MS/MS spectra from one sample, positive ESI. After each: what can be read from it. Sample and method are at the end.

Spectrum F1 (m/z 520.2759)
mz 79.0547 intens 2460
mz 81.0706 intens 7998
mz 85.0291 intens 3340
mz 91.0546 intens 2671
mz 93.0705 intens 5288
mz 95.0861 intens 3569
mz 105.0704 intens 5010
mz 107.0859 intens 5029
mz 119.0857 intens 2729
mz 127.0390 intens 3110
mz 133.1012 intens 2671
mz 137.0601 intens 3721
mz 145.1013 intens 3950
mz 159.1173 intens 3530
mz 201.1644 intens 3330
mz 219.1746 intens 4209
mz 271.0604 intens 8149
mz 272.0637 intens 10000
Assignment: Likely formula C24H38O11 ([M+NH4]+, ion C24H42NO11+). Energy setting: 27.5.
Annotated peaks: 271.0604 C15H11O5+; 219.1746 C15H23O+; 201.1644 C15H21+; 159.1173 C12H15+; 145.1013 C11H13+; 137.0601 C8H9O2+; 133.1012 C10H13+; 127.0390 C6H7O3+; 119.0857 C9H11+; 107.0859 C8H11+; 105.0704 C8H9+; 95.0861 C7H11+; 93.0705 C7H9+; 91.0546 C7H7+; 85.0291 C4H5O2+; 81.0706 C6H9+; 79.0547 C6H7+

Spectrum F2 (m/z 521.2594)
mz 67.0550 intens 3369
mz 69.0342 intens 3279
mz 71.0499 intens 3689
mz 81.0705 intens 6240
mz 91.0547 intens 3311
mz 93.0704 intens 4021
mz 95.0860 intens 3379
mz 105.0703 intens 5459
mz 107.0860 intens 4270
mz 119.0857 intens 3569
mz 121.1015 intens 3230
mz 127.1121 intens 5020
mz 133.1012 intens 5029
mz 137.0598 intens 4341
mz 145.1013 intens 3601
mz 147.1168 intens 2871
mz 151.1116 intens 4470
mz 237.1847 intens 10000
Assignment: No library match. Formula: undetermined. By mass alone: 151.1116 C10H15O+, 147.1168 C11H15+, 145.1013 C11H13+, 133.1012 C10H13+, 127.1121 C8H15O+, 121.1015 C9H13+, 119.0857 C9H11+, 107.0860 C8H11+, 105.0703 C8H9+, 95.0860 C7H11+, 93.0704 C7H9+, 91.0547 C7H7+, 81.0705 C6H9+, 69.0342 C4H5O+. Energy setting: 27.5.

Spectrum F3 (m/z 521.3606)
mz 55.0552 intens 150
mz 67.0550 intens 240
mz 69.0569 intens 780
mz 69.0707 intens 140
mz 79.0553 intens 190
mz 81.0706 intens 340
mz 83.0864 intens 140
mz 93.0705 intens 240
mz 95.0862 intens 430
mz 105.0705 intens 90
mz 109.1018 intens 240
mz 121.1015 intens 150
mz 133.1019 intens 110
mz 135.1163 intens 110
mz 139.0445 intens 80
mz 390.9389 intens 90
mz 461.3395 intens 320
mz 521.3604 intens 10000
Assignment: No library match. Formula: undetermined. Neutral losses: C2H4O2 to 461.3395. By mass alone: 133.1019 C10H13+, 121.1015 C9H13+, 109.1018 C8H13+, 105.0705 C8H9+, 95.0862 C7H11+, 93.0705 C7H9+, 81.0706 C6H9+. Energy setting: 27.5.

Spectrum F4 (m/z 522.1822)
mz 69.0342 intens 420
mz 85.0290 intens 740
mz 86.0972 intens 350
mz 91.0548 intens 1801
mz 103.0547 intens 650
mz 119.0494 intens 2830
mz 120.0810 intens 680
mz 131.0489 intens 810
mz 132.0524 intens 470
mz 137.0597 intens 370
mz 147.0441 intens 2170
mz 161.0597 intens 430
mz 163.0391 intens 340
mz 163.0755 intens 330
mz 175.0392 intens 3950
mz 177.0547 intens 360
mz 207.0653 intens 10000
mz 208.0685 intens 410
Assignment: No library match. Formula: undetermined. By mass alone: 120.0810 C8H10N+, 103.0547 C8H7+, 91.0548 C7H7+, 85.0290 C4H5O2+. Energy setting: 27.5.

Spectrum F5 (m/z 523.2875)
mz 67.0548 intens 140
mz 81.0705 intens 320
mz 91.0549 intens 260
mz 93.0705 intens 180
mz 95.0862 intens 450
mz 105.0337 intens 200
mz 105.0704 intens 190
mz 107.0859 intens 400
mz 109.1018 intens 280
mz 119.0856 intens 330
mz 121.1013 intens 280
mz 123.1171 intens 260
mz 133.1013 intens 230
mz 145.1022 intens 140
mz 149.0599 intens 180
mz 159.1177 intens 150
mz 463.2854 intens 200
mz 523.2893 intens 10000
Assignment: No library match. Ranked ion formulas (unconfirmed): C32H43O4S+ (88% of fragment height). By mass alone: 159.1177 C12H15+, 133.1013 C10H13+, 123.1171 C9H15+, 121.1013 C9H13+, 119.0856 C9H11+, 109.1018 C8H13+, 107.0859 C8H11+, 105.0704 C8H9+, 95.0862 C7H11+, 93.0705 C7H9+, 91.0549 C7H7+, 81.0705 C6H9+, 67.0548 C5H7+. Energy setting: 27.5.

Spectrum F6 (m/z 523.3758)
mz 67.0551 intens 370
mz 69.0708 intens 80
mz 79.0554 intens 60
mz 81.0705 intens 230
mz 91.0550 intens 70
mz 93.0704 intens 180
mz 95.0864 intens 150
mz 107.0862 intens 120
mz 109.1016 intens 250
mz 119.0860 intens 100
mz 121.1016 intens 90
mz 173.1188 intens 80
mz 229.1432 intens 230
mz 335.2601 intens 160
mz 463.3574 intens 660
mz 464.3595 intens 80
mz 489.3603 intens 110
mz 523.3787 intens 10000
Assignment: Ion formula probably C32H52NaO4+. Energy setting: 27.5.
Annotated peaks: 523.3787 C32H52NaO4+ (precursor); 463.3574 C32H47O2+ (H5NaO2 lost); 229.1432 C12H21O4+; 121.1016 C9H13+; 119.0860 C9H11+; 109.1016 C8H13+; 107.0862 C8H11+; 95.0864 C7H11+; 93.0704 C7H9+; 91.0550 C7H7+; 81.0705 C6H9+; 79.0554 C6H7+; 69.0708 C5H9+; 67.0551 C5H7+

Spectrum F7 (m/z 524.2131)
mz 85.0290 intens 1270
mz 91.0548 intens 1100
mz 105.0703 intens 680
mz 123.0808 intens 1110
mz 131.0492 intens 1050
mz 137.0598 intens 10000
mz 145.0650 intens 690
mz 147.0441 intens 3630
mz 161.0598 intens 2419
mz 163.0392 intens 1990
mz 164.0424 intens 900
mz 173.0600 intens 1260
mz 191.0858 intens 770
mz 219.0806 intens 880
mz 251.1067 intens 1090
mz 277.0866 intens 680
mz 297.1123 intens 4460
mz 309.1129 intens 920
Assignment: Tentatively COc1cc(C2Oc3c(OC4OC(CO)C(O)C(O)C4O)cc(C=CCO)cc3C2CO)ccc1O or a related isomer (C25H30O11, [M+NH4]+). Class: 2-arylbenzofuran flavonoids. Energy setting: 27.5.
Annotated peaks: 297.1123 C18H17O4+; 277.0866 C18H13O3+; 251.1067 C17H15O2+; 219.0806 C16H11O+; 191.0858 C15H11+; 173.0600 C11H9O2+; 163.0392 C9H7O3+; 161.0598 C10H9O2+; 147.0441 C9H7O2+; 145.0650 C10H9O+; 137.0598 C8H9O2+; 131.0492 C9H7O+; 123.0808 C8H11O+; 105.0703 C8H9+; 91.0548 C7H7+; 85.0290 C4H5O2+

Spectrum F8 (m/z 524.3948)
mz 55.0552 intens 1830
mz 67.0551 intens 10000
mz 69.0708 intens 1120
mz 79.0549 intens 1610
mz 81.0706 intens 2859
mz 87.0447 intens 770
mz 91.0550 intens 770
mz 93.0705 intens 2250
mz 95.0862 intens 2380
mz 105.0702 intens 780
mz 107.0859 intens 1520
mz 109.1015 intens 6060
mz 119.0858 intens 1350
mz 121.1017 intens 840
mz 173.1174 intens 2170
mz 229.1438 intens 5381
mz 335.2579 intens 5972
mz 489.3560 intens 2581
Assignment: Ion formula probably C30H54NO6+. Energy setting: 27.5.
Annotated peaks: 335.2579 C21H35O3+; 229.1438 C12H21O4+; 173.1174 C9H17O3+; 121.1017 C9H13+; 119.0858 C9H11+; 109.1015 C8H13+; 107.0859 C8H11+; 105.0702 C8H9+; 95.0862 C7H11+; 93.0705 C7H9+; 91.0550 C7H7+; 87.0447 C4H7O2+; 81.0706 C6H9+; 79.0549 C6H7+; 69.0708 C5H9+; 67.0551 C5H7+; 55.0552 C4H7+

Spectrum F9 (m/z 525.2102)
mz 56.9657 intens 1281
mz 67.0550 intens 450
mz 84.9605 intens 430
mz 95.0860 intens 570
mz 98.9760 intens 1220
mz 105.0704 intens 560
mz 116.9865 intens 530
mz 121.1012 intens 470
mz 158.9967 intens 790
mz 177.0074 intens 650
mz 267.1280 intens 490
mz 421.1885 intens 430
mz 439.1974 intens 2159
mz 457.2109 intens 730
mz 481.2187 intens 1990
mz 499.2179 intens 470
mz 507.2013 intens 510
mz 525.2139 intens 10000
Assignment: Ion formula probably C27H34NaO9+. Energy setting: 27.5.

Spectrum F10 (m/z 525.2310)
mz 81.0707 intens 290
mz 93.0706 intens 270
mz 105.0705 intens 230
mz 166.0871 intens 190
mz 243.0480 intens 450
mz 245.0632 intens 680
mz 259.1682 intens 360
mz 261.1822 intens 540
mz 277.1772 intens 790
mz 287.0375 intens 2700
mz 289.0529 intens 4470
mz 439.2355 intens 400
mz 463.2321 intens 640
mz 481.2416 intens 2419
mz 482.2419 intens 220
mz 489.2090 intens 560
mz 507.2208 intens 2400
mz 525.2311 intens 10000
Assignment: Likely formula C24H38O11 ([M+Na]+, ion C24H38NaO11+). Energy setting: 27.5.
Annotated peaks: 525.2311 C24H38NaO11+ (precursor); 507.2208 C24H36NaO10+ (H2O lost); 481.2416 C23H38NaO9+ (CO2 lost); 463.2321 C23H36NaO8+ (CH2O3 lost); 289.0529 C9H14NaO9+; 287.0375 C9H12NaO9+; 277.1772 C15H26NaO3+; 261.1822 C15H26NaO2+; 259.1682 C15H24NaO2+; 245.0632 C8H14NaO7+; 243.0480 C8H12NaO7+; 105.0705 C8H9+; 93.0706 C7H9+; 81.0707 C6H9+

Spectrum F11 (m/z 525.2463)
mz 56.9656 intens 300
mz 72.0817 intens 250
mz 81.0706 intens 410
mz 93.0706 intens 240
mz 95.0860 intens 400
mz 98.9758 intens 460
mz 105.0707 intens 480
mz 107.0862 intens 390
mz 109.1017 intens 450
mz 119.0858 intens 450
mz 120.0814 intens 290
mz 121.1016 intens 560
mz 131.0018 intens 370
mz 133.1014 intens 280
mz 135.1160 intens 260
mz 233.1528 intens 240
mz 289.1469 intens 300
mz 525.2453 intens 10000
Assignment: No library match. Formula: undetermined. By mass alone: 133.1014 C10H13+, 121.1016 C9H13+, 120.0814 C8H10N+, 119.0858 C9H11+, 109.1017 C8H13+, 107.0862 C8H11+, 95.0860 C7H11+, 93.0706 C7H9+, 81.0706 C6H9+. Energy setting: 27.5.

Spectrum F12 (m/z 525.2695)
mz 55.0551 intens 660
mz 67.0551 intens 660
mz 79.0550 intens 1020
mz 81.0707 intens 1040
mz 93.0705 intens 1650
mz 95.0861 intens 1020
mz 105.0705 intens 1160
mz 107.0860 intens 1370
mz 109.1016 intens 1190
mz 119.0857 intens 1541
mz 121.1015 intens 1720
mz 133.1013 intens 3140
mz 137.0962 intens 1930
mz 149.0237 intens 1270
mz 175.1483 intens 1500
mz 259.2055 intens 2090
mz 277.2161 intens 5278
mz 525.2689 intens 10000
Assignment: Likely formula C27H40O10 ([M+H]+, ion C27H41O10+). Energy setting: 27.5.
Annotated peaks: 525.2689 C27H41O10+ (precursor); 277.2161 C18H29O2+; 259.2055 C18H27O+; 175.1483 C13H19+; 149.0237 C8H5O3+; 137.0962 C9H13O+; 133.1013 C10H13+; 121.1015 C9H13+; 119.0857 C9H11+; 109.1016 C8H13+; 107.0860 C8H11+; 105.0705 C8H9+; 95.0861 C7H11+; 93.0705 C7H9+; 81.0707 C6H9+; 79.0550 C6H7+; 67.0551 C5H7+; 55.0551 C4H7+

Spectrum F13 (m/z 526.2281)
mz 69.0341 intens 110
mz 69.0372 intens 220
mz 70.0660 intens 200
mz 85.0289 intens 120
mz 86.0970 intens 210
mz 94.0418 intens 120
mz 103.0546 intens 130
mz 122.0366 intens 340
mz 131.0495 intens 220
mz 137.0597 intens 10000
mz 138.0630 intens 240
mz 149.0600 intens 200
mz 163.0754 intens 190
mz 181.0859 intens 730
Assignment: Ion formula probably C25H36NO11+. Energy setting: 27.5.
Annotated peaks: 181.0859 C10H13O3+; 137.0597 C8H9O2+

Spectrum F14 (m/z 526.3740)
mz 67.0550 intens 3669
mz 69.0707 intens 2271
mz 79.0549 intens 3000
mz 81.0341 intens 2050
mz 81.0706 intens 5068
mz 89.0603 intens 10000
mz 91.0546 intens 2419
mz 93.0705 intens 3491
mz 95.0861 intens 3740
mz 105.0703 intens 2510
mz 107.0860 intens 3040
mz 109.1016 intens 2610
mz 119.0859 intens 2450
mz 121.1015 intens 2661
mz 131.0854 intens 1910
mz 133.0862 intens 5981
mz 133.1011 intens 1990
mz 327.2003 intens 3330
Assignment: Ion formula probably C29H52NO7+. Energy setting: 27.5.
Annotated peaks: 133.1011 C10H13+; 131.0854 C10H11+; 121.1015 C9H13+; 119.0859 C9H11+; 109.1016 C8H13+; 107.0860 C8H11+; 105.0703 C8H9+; 95.0861 C7H11+; 93.0705 C7H9+; 91.0546 C7H7+; 81.0706 C6H9+; 81.0341 C5H5O+; 79.0549 C6H7+; 69.0707 C5H9+; 67.0550 C5H7+

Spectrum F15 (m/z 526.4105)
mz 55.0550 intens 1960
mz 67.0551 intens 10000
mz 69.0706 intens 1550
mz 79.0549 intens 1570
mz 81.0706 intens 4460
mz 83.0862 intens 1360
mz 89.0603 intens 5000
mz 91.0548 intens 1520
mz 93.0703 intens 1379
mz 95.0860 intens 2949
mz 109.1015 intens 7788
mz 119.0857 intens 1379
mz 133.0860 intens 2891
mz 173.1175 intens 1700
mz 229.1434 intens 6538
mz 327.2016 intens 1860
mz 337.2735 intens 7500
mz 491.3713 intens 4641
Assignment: Ion formula probably C30H56NO6+. Energy setting: 27.5.
Annotated peaks: 337.2735 C21H37O3+; 229.1434 C12H21O4+; 173.1175 C9H17O3+; 119.0857 C9H11+; 109.1015 C8H13+; 95.0860 C7H11+; 93.0703 C7H9+; 91.0548 C7H7+; 83.0862 C6H11+; 81.0706 C6H9+; 79.0549 C6H7+; 69.0706 C5H9+; 67.0551 C5H7+; 55.0550 C4H7+

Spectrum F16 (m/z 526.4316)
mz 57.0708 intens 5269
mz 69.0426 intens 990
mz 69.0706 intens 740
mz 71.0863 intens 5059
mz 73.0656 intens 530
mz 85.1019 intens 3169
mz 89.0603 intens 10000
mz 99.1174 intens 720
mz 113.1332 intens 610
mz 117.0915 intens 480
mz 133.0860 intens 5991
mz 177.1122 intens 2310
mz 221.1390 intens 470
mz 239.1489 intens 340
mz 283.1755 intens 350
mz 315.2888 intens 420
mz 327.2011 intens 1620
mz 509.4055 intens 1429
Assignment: Tentatively CCCCCCCCCCCCCOCCOCCOCCOCCOCCOCCOCCO or a related isomer (C27H56O8, [M+NH4]+). Class: Organooxygen compounds. Energy setting: 27.5.
Candidates for C27H56O8 [M+NH4]+, with the chance of each: CCCCCCCCCCCCCOCCOCCOCCOCCOCCOCCOCCO 0.68; CC(C)CCCCCCCCCCOCCOCCOCCOCCOCCOCCOCCO 0.04; not listed 0.28
Annotated peaks: 509.4055 C27H57O8+ (NH3 lost); 327.2011 C14H31O8+; 117.0915 C6H13O2+; 113.1332 C8H17+; 99.1174 C7H15+; 85.1019 C6H13+; 73.0656 C4H9O+; 71.0863 C5H11+; 69.0706 C5H9+; 57.0708 C4H9+

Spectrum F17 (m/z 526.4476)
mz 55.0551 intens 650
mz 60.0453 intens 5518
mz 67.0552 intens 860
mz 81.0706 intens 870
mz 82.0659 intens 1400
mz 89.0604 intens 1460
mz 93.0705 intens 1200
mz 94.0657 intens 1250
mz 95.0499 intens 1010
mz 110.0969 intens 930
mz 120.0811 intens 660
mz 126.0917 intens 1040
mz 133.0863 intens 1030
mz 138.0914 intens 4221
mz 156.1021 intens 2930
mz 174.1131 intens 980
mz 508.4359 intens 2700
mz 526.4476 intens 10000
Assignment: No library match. Formula: undetermined. By mass alone: 174.1131 C8H16NO3+, 156.1021 C8H14NO2+, 138.0914 C8H12NO+, 133.0863 C6H13O3+, 126.0917 C7H12NO+, 120.0811 C8H10N+, 110.0969 C7H12N+, 95.0499 C6H7O+, 94.0657 C6H8N+, 93.0705 C7H9+, 89.0604 C4H9O2+, 81.0706 C6H9+. Energy setting: 27.5.

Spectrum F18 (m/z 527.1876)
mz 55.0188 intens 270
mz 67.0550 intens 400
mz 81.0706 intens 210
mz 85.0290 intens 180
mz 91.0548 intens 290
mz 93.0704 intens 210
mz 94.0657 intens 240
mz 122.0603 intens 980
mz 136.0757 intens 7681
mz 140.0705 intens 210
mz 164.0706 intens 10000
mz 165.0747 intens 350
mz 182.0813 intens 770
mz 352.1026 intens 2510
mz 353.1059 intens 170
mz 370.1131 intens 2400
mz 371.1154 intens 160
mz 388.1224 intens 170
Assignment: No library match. Formula: undetermined. By mass alone: 136.0757 C8H10NO+, 122.0603 C7H8NO+. Energy setting: 27.5.

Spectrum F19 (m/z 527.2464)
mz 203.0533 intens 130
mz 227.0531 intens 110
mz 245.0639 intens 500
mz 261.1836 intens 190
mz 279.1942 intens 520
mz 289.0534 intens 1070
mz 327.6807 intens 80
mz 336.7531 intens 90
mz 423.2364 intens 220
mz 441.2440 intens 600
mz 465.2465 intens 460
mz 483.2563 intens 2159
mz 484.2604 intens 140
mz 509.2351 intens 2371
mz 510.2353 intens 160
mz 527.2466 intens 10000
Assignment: Likely formula C24H40O11 ([M+Na]+, ion C24H40NaO11+). Energy setting: 27.5.
Annotated peaks: 527.2466 C24H40NaO11+ (precursor); 483.2563 C23H40NaO9+ (CO2 lost); 465.2465 C23H38NaO8+ (CH2O3 lost); 423.2364 C21H36NaO7+; 289.0534 C9H14NaO9+; 279.1942 C15H28NaO3+; 261.1836 C15H26NaO2+; 245.0639 C8H14NaO7+; 227.0531 C8H12NaO6+; 203.0533 C6H12NaO6+

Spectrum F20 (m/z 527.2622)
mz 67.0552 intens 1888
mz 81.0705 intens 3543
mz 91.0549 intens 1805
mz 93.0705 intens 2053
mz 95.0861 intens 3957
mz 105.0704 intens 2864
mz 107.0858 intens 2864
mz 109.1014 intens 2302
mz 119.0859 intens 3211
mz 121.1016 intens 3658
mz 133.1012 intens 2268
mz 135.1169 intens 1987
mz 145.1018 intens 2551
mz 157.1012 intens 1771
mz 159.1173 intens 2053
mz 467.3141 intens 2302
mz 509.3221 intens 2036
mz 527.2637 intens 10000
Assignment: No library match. Formula: undetermined. By mass alone: 159.1173 C12H15+, 157.1012 C12H13+, 145.1018 C11H13+, 135.1169 C10H15+, 133.1012 C10H13+, 121.1016 C9H13+, 119.0859 C9H11+, 109.1014 C8H13+, 107.0858 C8H11+, 105.0704 C8H9+, 95.0861 C7H11+, 93.0705 C7H9+, 91.0549 C7H7+, 81.0705 C6H9+. Energy setting: 27.5.

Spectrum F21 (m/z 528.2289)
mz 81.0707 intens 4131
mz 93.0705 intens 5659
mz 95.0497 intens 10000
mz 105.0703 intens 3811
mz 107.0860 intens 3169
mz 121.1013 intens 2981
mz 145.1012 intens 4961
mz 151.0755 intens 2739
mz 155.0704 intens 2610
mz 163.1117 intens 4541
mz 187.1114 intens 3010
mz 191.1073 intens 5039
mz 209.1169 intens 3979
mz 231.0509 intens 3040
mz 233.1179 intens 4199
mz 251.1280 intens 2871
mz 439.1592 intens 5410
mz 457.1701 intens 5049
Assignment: Ion formula probably C21H38NO14+. Energy setting: 27.5.
Annotated peaks: 457.1701 C21H29O11+ (H9NO3 lost); 251.1280 C14H19O4+; 233.1179 C14H17O3+; 231.0509 C9H11O7+; 209.1169 C12H17O3+; 191.1073 C12H15O2+; 187.1114 C13H15O+; 163.1117 C11H15O+; 155.0704 C8H11O3+; 151.0755 C9H11O2+; 145.1012 C11H13+; 121.1013 C9H13+; 107.0860 C8H11+; 105.0703 C8H9+; 95.0497 C6H7O+; 93.0705 C7H9+; 81.0707 C6H9+

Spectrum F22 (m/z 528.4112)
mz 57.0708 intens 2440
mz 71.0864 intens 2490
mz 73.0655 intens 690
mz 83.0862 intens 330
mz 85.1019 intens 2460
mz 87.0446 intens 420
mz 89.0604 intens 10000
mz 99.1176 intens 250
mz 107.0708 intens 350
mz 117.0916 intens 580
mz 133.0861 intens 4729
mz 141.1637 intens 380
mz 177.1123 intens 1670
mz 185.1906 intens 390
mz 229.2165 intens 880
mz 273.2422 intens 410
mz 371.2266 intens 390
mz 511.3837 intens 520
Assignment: Likely CCCCCCCCCCOCCOCCOCCOCCOCCOCCOCCOCCO or a close isomer (C26H54O9, [M+NH4]+). Class: Organooxygen compounds. Energy setting: 27.5.
Candidates for C26H54O9 [M+NH4]+, with the chance of each: CCCCCCCCCCOCCOCCOCCOCCOCCOCCOCCOCCO 0.71; not listed 0.29
Annotated peaks: 511.3837 C26H55O9+ (NH3 lost); 273.2422 C16H33O3+; 229.2165 C14H29O2+; 177.1123 C8H17O4+; 133.0861 C6H13O3+; 117.0916 C6H13O2+; 89.0604 C4H9O2+; 87.0446 C4H7O2+; 85.1019 C6H13+; 73.0655 C4H9O+; 71.0864 C5H11+; 57.0708 C4H9+

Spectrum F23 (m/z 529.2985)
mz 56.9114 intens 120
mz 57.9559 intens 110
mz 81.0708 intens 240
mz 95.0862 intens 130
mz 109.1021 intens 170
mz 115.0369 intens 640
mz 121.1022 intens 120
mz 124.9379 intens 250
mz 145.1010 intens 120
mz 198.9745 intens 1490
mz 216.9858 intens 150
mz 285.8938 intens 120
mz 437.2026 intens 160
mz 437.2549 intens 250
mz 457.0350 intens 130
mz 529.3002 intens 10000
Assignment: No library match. Formula: undetermined. By mass alone: 145.1010 C11H13+, 95.0862 C7H11+. Energy setting: 27.5.

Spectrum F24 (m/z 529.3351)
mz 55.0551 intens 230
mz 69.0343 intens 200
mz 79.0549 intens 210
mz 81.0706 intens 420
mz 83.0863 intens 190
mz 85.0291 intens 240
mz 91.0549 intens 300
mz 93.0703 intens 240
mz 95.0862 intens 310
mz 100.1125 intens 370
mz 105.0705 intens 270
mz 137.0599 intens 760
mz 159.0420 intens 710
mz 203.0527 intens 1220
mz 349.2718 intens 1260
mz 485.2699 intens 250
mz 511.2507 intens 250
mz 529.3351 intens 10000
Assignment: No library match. Formula: undetermined. Neutral losses: C6H12O6 to 349.2718. By mass alone: 105.0705 C8H9+, 100.1125 C6H14N+, 95.0862 C7H11+, 93.0703 C7H9+, 91.0549 C7H7+, 85.0291 C4H5O2+, 81.0706 C6H9+, 79.0549 C6H7+. Energy setting: 27.5.

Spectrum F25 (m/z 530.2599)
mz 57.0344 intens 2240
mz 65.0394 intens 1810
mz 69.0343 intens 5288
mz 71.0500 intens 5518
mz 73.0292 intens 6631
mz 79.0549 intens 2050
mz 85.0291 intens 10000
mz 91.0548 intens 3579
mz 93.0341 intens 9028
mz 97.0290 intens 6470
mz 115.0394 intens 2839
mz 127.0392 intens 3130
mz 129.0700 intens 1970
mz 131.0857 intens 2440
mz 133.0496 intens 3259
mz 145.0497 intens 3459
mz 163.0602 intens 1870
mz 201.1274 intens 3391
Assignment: Ion formula probably C25H40NO11+. Energy setting: 27.5.
Annotated peaks: 201.1274 C14H17O+; 163.0602 C6H11O5+; 145.0497 C6H9O4+; 133.0496 C5H9O4+; 131.0857 C10H11+; 129.0700 C10H9+; 127.0392 C6H7O3+; 115.0394 C5H7O3+; 97.0290 C5H5O2+; 93.0341 C6H5O+; 91.0548 C7H7+; 85.0291 C4H5O2+; 79.0549 C6H7+; 73.0292 C3H5O2+; 71.0500 C4H7O+; 69.0343 C4H5O+; 65.0394 C5H5+; 57.0344 C3H5O+

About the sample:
Organism listed for the study: Platycodon grandiflorus
Instrument: Q Exactive
Dataset: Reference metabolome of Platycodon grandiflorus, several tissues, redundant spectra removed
